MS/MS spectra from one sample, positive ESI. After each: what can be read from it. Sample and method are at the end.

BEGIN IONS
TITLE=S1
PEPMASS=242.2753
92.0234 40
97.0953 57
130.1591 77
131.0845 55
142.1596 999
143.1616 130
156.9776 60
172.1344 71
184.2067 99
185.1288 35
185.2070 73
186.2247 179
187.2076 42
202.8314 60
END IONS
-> Unassigned. RT = 288 s

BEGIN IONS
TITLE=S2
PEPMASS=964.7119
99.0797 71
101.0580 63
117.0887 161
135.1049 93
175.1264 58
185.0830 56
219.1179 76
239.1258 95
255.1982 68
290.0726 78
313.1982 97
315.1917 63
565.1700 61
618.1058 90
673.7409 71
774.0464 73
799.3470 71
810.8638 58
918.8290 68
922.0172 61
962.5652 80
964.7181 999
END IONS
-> Ion formula probably C48H102NO17+. This scan alone may not settle the call. RT = 400 s

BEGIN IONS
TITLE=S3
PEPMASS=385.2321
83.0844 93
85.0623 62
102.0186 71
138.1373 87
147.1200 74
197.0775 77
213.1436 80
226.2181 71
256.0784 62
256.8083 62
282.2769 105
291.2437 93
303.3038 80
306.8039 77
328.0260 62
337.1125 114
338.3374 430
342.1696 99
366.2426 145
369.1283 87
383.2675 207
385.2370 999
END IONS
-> Fragments with one fitting formula: 102.0186 C3H4NO3+, 83.0844 C6H11+. RT = 487 s

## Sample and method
Instrument: maXis
Study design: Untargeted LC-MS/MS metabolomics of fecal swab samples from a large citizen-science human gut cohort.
Run type: blank
Data set: AmericanGut3K dataset
MassIVE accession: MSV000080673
